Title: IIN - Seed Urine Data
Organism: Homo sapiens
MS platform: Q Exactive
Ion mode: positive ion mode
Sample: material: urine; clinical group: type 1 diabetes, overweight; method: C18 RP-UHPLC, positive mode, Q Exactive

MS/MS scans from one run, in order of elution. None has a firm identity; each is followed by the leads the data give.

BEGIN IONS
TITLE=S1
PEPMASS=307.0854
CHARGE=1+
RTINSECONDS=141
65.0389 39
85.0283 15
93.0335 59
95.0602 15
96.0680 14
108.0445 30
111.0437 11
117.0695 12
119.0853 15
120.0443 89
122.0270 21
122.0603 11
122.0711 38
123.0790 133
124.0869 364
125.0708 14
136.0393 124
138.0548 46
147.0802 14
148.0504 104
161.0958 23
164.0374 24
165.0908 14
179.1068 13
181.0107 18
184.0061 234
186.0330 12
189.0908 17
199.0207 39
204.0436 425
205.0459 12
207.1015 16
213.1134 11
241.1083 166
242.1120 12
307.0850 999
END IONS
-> [M+H]+ of C13H14N4O3S, probably Cc1cc(C)nc(NS(=O)(=O)c2ccc(NC=O)cc2)n1.
Peak formulas, by exact mass: 307.0850 precursor | 241.1083 C13H13N4O+ (H2O2S lost) | 204.0436 C6H10N3O3S+ (C7H5N lost) | 184.0061 C7H6NO3S+ (C6H9N3 lost) | 164.0374 C5H10NO3S+ (C8H5N3 lost) | 161.0958 C11H13O+ (C2H2N4O2S lost) | 148.0504 C7H6N3O+ (C6H9NO2S lost) | 138.0548 C7H8NO2+ (C6H7N3OS lost) | 136.0393 C7H6NO2+ (C6H9N3OS lost) | 124.0869 C6H10N3+ (C7H5NO3S lost) | 123.0790 C6H9N3+• | 122.0711 C6H8N3+ (C7H7NO3S lost) | 122.0270 C3H8NO2S+ (C10H7N3O lost) | 120.0443 C7H6NO+ (C6H9N3O2S lost) | 108.0445 C6H6NO+ (C7H9N3O2S lost) | 93.0335 C6H5O+ | 65.0389 C5H5+
Ranked candidates for C13H14N4O3S [M+H]+: Cc1cc(C)nc(NS(=O)(=O)c2ccc(NC=O)cc2)n1: 0.72 | not listed: 0.28

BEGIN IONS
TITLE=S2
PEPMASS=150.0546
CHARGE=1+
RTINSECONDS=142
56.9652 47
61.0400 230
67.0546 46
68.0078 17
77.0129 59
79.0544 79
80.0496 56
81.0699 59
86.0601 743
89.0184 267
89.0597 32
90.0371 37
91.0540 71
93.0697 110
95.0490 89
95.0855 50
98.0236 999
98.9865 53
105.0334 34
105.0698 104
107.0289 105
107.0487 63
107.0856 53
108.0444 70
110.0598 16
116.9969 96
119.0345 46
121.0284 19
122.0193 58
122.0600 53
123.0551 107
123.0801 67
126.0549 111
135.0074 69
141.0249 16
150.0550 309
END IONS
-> Ion formula probably C8H8NO2+. Possibly formed in the source.

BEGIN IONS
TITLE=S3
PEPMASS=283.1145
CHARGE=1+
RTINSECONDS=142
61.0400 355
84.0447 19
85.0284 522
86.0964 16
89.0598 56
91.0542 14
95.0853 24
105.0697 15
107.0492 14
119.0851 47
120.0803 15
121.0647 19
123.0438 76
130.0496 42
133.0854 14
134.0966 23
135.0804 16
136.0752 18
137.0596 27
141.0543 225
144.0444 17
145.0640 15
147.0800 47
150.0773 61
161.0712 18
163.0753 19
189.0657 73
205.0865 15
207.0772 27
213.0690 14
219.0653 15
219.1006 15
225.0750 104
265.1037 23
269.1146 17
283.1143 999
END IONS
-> C12H20NaO6+; most likely C12H20O6 as [M+Na]+. No structure assigned. This ion alone may not settle the call.
Peak formulas, by exact mass: 283.1143 precursor | 265.1037 C12H18NaO5+ (H2O lost) | 147.0800 C10H11O+ (C2H9NaO5 lost) | 141.0543 C7H9O3+ (C5H11NaO3 lost) | 137.0596 C8H9O2+ (C4H11NaO4 lost) | 123.0438 C7H7O2+ (C5H13NaO4 lost) | 119.0851 C9H11+ (C3H9NaO6 lost) | 95.0853 C7H11+ (C5H9NaO6 lost) | 89.0598 C4H9O2+ (C8H11NaO4 lost) | 85.0284 C4H5O2+ (C8H15NaO4 lost)

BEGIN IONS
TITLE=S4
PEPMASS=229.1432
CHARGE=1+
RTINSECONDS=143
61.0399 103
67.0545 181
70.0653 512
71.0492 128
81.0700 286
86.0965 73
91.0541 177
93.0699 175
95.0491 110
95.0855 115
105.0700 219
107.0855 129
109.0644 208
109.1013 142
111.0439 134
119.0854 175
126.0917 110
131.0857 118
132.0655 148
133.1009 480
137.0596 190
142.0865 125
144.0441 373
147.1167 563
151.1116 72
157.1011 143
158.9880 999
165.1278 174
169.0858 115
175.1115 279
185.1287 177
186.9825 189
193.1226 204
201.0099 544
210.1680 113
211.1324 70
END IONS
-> Precursor loses 2 H2O to 193.1226, 3 H2O to 175.1115, CH2O2 + H2O to 165.1278. Low-mass fragments fit 165.1278 C11H17O+, 151.1116 C10H15O+, 111.0439 C6H7O2+, 109.1013 C8H13+, 109.0644 C7H9O+, 107.0855 C8H11+, 95.0855 C7H11+, 95.0491 C6H7O+, 93.0699 C7H9+, 86.0965 C5H12N+, 81.0700 C6H9+, 71.0492 C4H7O+, 70.0653 C4H8N+, 67.0545 C5H7+. No formula scored well. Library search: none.

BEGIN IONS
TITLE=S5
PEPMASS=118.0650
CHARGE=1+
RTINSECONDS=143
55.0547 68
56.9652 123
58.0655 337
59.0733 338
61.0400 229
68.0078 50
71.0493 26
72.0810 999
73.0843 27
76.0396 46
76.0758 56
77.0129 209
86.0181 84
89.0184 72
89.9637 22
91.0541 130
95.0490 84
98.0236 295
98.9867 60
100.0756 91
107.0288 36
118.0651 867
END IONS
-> Ion formula probably C8H8N+.

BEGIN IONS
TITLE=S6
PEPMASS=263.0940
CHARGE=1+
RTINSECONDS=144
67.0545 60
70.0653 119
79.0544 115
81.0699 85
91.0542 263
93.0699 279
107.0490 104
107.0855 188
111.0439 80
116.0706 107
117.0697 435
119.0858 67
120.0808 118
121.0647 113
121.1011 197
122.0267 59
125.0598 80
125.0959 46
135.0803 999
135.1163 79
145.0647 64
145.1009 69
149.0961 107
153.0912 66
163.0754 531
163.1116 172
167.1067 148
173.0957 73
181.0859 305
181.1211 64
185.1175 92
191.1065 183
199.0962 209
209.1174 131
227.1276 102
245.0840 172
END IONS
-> Precursor loses H2O to 245.0840. Formula candidates: C14H16ClN2O+ 0.71. Top candidate: [M+H]+ of C14H15ClN2O. If C14H16ClN2O+: main product ions: 245.0840 C14H14ClN2+, 173.0957 C12H13O+, 163.1116 C11H15O+, 149.0961 C10H13O+, 145.1009 C11H13+, 145.0647 C10H9O+, 135.1163 C10H15+, 135.0803 C9H11O+, 125.0959 C8H13O+, 121.1011 C9H13+, 121.0647 C8H9O+, 120.0808 C8H10N+, 119.0858 C9H11+, 117.0697 C9H9+, 107.0855 C8H11+, 107.0490 C7H7O+, 93.0699 C7H9+, 91.0542 C7H7+, 81.0699 C6H9+, 79.0544 C6H7+, 70.0653 C4H8N+, 67.0545 C5H7+. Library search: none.

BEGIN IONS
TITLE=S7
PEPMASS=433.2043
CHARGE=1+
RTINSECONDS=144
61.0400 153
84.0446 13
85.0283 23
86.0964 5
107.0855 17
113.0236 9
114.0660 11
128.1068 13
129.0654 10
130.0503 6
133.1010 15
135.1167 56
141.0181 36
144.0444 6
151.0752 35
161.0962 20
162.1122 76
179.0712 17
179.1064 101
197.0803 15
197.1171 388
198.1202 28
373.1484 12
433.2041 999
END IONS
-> C18H34NaO10+; most likely C18H34O10 as [M+Na]+. No structure assigned. This ion alone may not settle the call.
Peak formulas, by exact mass: 433.2041 precursor | 197.1171 C11H17O3+ | 179.1064 C11H15O2+ | 161.0962 C11H13O+ | 151.0752 C9H11O2+ | 141.0181 C6H5O4+ | 135.1167 C10H15+ | 107.0855 C8H11+ | 85.0283 C4H5O2+

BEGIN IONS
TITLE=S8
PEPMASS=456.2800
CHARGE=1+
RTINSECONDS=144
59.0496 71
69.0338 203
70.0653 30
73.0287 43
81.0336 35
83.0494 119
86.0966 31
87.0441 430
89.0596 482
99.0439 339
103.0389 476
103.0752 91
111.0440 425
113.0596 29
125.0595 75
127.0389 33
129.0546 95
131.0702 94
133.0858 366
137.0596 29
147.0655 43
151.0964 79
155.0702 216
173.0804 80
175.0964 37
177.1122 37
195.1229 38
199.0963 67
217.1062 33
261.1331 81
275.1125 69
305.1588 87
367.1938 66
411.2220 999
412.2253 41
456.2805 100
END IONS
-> Precursor loses C2H7N to 411.2220. Formula candidates: C20H42NO10+ 0.76. If C20H42NO10+: main product ions: 411.2220 C18H35O10+, 199.0963 C10H15O4+, 173.0804 C8H13O4+, 155.0702 C8H11O3+, 151.0964 C6H15O4+, 147.0655 C6H11O4+, 133.0858 C6H13O3+, 131.0702 C6H11O3+, 129.0546 C6H9O3+, 125.0595 C7H9O2+, 111.0440 C6H7O2+, 103.0752 C5H11O2+, 103.0389 C4H7O3+, 99.0439 C5H7O2+, 89.0596 C4H9O2+, 87.0441 C4H7O2+, 83.0494 C5H7O+, 73.0287 C3H5O2+, 69.0338 C4H5O+, 59.0496 C3H7O+. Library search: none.

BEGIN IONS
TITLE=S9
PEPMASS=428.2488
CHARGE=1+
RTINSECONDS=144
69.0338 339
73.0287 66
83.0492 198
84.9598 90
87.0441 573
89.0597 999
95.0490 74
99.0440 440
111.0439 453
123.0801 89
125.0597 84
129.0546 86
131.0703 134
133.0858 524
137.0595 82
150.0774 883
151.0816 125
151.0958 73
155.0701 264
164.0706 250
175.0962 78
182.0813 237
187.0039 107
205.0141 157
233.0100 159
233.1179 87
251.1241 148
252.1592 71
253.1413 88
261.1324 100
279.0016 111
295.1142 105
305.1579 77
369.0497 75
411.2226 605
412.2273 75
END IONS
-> Ion formula probably C18H38NO10+.
Peak formulas, by exact mass: 411.2226 C18H35O10+ (NH3 lost) | 233.1179 C14H17O3+ (C4H21NO7 lost) | 182.0813 C9H12NO3+ | 175.0962 C8H15O4+ | 164.0706 C9H10NO2+ | 155.0701 C8H11O3+ | 151.0958 C6H15O4+ | 137.0595 C8H9O2+ | 133.0858 C6H13O3+ | 131.0703 C6H11O3+ | 129.0546 C6H9O3+ | 125.0597 C7H9O2+ | 123.0801 C8H11O+ | 111.0439 C6H7O2+ | 99.0440 C5H7O2+ | 95.0490 C6H7O+ | 89.0597 C4H9O2+ | 87.0441 C4H7O2+ | 83.0492 C5H7O+ | 73.0287 C3H5O2+ | 69.0338 C4H5O+

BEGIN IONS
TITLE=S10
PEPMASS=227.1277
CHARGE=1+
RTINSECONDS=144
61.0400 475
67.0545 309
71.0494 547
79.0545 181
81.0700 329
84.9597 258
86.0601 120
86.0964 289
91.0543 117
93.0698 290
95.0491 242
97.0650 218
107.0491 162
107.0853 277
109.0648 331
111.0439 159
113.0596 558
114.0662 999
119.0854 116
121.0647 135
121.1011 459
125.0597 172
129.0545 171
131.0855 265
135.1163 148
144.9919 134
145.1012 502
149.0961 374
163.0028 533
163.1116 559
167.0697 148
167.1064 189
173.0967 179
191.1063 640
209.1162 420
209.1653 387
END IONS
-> Possibly a dimer of the ion at 114.0662. Precursor loses H2O to 209.1162, 2 H2O to 191.1063, CH2O2 + H2O to 163.1116, C6H10O4 to 81.0700. Low-mass fragments fit 163.1116 C11H15O+, 149.0961 C10H13O+, 135.1163 C10H15+, 129.0545 C6H9O3+, 125.0597 C7H9O2+, 121.1011 C9H13+, 121.0647 C8H9O+, 119.0854 C9H11+, 113.0596 C6H9O2+, 111.0439 C6H7O2+, 109.0648 C7H9O+, 107.0853 C8H11+, 107.0491 C7H7O+, 97.0650 C6H9O+, 95.0491 C6H7O+, 93.0698 C7H9+, 91.0543 C7H7+, 86.0964 C5H12N+, 81.0700 C6H9+, 79.0545 C6H7+, 71.0494 C4H7O+, 67.0545 C5H7+. No formula scored well. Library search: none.

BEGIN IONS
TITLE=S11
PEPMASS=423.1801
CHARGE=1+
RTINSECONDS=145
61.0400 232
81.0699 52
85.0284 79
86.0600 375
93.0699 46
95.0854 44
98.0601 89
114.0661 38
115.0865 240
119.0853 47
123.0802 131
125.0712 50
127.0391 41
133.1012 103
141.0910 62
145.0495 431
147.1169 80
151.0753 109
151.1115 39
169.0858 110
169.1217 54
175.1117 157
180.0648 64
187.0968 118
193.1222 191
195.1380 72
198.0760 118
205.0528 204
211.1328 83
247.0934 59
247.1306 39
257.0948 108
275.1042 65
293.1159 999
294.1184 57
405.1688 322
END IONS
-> Tentatively CC(C)(CO)C(O)C(=O)NCCC(=O)NCCSC(=O)CC(O)CCC(=O)O (C17H30N2O8S, [M+H]+).
Peak formulas, by exact mass: 405.1688 C17H29N2O7S+ (H2O lost) | 293.1159 C11H21N2O5S+ (C6H10O3 lost) | 257.0948 C11H17N2O3S+ (C6H14O5 lost) | 211.1328 C12H19O3+ | 205.0528 C8H13O4S+ | 198.0760 C9H12NO4+ | 195.1380 C12H19O2+ | 193.1222 C12H17O2+ | 187.0968 C9H15O4+ | 180.0648 C9H10NO3+ | 175.1117 C12H15O+ | 169.1217 C10H17O2+ | 169.0858 C9H13O3+ | 151.0753 C9H11O2+ | 147.1169 C11H15+ | 145.0495 C6H9O4+ | 141.0910 C8H13O2+ | 133.1012 C10H13+ | 127.0391 C6H7O3+ | 125.0712 C6H9N2O+ | 123.0802 C8H11O+ | 119.0853 C9H11+ | 115.0865 C5H11N2O+ | 98.0601 C5H8NO+ | 95.0854 C7H11+ | 93.0699 C7H9+ | 86.0600 C4H8NO+ | 85.0284 C4H5O2+ | 81.0699 C6H9+
Ranked candidates for C17H30N2O8S [M+H]+: CC(C)(CO)C(O)C(=O)NCCC(=O)NCCSC(=O)CC(O)CCC(=O)O: 0.65 | not listed: 0.35

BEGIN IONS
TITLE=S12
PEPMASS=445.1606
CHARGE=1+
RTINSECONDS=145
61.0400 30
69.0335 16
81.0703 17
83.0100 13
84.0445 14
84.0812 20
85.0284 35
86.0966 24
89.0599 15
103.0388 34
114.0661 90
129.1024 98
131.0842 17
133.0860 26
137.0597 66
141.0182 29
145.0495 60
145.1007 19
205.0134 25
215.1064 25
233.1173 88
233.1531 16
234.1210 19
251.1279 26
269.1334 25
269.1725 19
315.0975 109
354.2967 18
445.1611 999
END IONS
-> Tentatively CC(C)(CO)C(O)C(=O)NCCC(=O)NCCSC(=O)CC(O)CCC(=O)O (C17H30N2O8S, [M+Na]+). This ion alone may not settle the call.
Peak formulas, by exact mass: 445.1611 precursor | 315.0975 C11H20N2NaO5S+ (C6H10O3 lost) | 269.1725 C13H26NaO4+ (C4H4N2O4S lost) | 251.1279 C14H19O4+ (C3H11N2NaO4S lost) | 233.1531 C15H21O2+ | 233.1173 C14H17O3+ | 215.1064 C14H15O2+ | 145.1007 C11H13+ | 145.0495 C6H9O4+ | 141.0182 C6H5O4+ | 137.0597 C8H9O2+ | 133.0860 C6H13O3+ | 129.1024 C6H13N2O+ | 103.0388 C4H7O3+ | 89.0599 C4H9O2+ | 86.0966 C5H12N+ | 85.0284 C4H5O2+ | 84.0812 C5H10N+ | 84.0445 C4H6NO+ | 83.0100 C2H4NaO2+ | 81.0703 C6H9+ | 69.0335 C4H5O+

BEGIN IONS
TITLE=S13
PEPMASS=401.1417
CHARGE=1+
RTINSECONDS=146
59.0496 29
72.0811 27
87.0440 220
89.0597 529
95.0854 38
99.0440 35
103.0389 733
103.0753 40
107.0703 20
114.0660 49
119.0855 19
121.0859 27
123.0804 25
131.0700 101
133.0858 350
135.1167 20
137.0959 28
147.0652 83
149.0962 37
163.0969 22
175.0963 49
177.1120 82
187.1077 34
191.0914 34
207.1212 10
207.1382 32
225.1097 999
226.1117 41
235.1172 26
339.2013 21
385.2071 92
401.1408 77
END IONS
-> Ion formula probably C16H26NaO10+.
Peak formulas, by exact mass: 401.1408 precursor | 225.1097 C10H18NaO4+ (C6H8O6 lost) | 177.1120 C8H17O4+ | 175.0963 C8H15O4+ | 147.0652 C6H11O4+ | 133.0858 C6H13O3+ | 131.0700 C6H11O3+ | 103.0389 C4H7O3+ | 89.0597 C4H9O2+ | 87.0440 C4H7O2+

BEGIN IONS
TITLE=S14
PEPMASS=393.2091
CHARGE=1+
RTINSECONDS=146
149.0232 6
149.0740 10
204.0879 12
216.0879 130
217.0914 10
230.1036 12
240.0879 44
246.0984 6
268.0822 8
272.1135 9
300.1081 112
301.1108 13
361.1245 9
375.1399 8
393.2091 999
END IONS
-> Ion formula probably C16H34NaO9+. This ion alone may not settle the call.

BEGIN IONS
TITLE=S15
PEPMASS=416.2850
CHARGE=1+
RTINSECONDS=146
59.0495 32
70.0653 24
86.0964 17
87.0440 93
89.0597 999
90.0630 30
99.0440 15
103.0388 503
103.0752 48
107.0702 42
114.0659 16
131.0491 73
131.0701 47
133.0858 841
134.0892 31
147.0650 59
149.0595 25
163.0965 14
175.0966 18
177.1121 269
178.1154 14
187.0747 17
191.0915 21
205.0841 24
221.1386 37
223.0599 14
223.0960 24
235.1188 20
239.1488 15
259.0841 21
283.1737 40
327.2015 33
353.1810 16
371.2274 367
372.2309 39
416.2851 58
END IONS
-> C18H42NO9+; most likely C18H38O9 as [M+NH4]+. No structure assigned.
Peak formulas, by exact mass: 416.2851 precursor | 371.2274 C16H35O9+ (C2H7N lost) | 177.1121 C8H17O4+ | 147.0650 C6H11O4+ | 133.0858 C6H13O3+ | 131.0701 C6H11O3+ | 131.0491 C9H7O+ | 107.0702 C4H11O3+ | 103.0752 C5H11O2+ | 103.0388 C4H7O3+ | 89.0597 C4H9O2+ | 87.0440 C4H7O2+
Ranked candidates for C18H38O9 [M+NH4]+: 3,6,9,12,15,18,21,24-octaoxahexacosan-1-ol, CCOCCOCCOCCOCCOCCOCCOCCOCCO: 0.41 | not listed: 0.59

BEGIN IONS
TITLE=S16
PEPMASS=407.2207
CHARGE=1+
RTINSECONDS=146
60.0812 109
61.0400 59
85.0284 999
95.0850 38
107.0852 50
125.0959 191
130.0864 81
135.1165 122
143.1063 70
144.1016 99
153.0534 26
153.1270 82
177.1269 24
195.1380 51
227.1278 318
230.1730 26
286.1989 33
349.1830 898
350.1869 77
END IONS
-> C18H35N2O6S+; most likely C18H34N2O6S as [M+H]+. No structure assigned. This scan alone may not settle the call.
Peak formulas, by exact mass: 227.1278 C12H19O4+ (C6H16N2O2S lost) | 195.1380 C12H19O2+ | 153.1270 C10H17O+ | 144.1016 C7H14NO2+ | 143.1063 C8H15O2+ | 135.1165 C10H15+ | 130.0864 C6H12NO2+ | 125.0959 C8H13O+ | 107.0852 C8H11+ | 85.0284 C4H5O2+ | 60.0812 C3H10N+
Ranked candidates for C18H34N2O6S [M+H]+: CCCCCC(CC(=O)OC(CC(=O)[O-])C[N+](C)(C)C)SCC(N)C(=O)O (in silico): 0.15 | not listed: 0.85
